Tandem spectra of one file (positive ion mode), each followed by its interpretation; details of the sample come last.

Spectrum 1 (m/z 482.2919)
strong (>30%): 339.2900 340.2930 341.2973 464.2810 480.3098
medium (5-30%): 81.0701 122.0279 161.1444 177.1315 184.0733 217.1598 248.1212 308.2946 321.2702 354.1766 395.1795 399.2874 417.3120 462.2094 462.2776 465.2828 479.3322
Mass differences fit H2O to 464.2810. tR 7.5 min.

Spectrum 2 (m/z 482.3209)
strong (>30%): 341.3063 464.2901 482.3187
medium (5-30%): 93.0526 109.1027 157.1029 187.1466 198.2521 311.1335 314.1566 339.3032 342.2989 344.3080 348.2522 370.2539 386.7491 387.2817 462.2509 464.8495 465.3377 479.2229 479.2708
Low-mass fragments fit 109.1027 C8H13+. tR 8.8 min.

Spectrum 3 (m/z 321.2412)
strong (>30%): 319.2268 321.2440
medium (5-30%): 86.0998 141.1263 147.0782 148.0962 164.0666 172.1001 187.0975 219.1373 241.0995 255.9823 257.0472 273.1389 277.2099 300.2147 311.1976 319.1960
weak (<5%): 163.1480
Tentative composition C20H33O3+. This scan alone may not settle the call. tR 9.5 min.

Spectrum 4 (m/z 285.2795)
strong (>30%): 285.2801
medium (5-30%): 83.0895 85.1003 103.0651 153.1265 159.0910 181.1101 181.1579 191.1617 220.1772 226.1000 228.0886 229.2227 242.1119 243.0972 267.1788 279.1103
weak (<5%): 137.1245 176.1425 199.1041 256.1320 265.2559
The ion is C18H37O2+. This scan alone may not settle the call. tR 11.2 min.

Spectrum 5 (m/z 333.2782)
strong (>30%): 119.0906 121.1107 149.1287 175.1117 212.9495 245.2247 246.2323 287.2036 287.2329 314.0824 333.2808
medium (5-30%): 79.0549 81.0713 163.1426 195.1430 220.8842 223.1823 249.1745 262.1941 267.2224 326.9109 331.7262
The ion is C22H37O2+. This scan alone may not settle the call. tR 11.5 min.

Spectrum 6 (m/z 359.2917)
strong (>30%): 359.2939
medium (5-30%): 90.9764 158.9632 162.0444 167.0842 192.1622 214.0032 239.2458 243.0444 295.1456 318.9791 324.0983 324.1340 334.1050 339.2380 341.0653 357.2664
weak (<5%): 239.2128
Tentative composition C24H39O2+. This scan alone may not settle the call. tR 12.4 min.

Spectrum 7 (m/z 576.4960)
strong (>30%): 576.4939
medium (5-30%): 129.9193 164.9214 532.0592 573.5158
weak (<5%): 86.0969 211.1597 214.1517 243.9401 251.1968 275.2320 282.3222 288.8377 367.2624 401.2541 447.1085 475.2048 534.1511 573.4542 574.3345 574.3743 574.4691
The ion is C34H67NNaO4+. Another ion of the same compound would help confirm this. tR 13.3 min.

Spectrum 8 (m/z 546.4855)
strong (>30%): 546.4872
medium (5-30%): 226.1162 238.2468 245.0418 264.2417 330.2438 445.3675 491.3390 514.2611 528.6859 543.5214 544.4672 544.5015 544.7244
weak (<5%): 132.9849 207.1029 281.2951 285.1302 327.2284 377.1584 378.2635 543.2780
The ion is C33H65NNaO3+. Another ion of the same compound would help confirm this. tR 13.4 min.

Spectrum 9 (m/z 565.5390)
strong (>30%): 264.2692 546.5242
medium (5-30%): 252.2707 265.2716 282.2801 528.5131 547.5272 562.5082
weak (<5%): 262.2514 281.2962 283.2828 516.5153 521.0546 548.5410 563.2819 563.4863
Tentatively the lipid Cer 36:2;O2 (C36H69NO3, [M+H]+). The selected precursor is its M+1 isotope peak. tR 13.8 min.

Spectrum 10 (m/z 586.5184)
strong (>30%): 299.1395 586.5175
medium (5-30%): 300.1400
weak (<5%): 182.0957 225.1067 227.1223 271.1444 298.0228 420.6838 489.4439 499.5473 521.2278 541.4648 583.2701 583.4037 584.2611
The ion is C36H69NNaO3+. Another ion of the same compound would help confirm this. tR 13.9 min.

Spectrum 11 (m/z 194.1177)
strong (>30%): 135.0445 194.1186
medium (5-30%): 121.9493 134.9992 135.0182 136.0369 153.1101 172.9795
Tentative composition C11H16NO2+. tR 14.7 min.

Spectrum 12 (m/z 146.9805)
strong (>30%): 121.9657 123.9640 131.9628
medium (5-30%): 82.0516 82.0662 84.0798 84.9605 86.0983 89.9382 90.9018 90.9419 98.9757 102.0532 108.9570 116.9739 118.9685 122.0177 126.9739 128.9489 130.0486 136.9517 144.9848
Mass differences fit HF to 126.9739. tR 15.0 min.

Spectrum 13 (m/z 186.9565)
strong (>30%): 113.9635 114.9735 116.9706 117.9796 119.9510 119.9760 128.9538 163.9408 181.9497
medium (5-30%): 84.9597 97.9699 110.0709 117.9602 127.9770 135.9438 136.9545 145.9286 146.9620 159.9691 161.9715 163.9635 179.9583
Reads as inorganic or metal-containing ion. tR 15.0 min.

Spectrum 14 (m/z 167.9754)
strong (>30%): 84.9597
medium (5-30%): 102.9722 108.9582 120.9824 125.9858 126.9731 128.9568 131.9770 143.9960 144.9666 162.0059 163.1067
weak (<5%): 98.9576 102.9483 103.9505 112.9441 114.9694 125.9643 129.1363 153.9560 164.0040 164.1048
Reads as inorganic or metal-containing ion. tR 15.0 min.

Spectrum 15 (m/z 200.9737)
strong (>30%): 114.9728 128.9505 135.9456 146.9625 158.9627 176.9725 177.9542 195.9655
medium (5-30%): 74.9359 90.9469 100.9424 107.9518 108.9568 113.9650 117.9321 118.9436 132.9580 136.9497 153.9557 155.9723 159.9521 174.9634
Reads as inorganic or metal-containing ion. tR 15.0 min.

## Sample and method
Organism or sample type: Mus musculus
Acquired on: maXis
Time: 11 months
Extract: ethanol-water (9:1)
Strain: C57Bl/6
Antibiotics: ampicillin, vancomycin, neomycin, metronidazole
Genotype: Cd8a knockout
Material: feces
Health: NASH, obesity, HCC,CD8KO, ABX
Method: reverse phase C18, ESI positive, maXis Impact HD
Treatment: high-fat diet
Title: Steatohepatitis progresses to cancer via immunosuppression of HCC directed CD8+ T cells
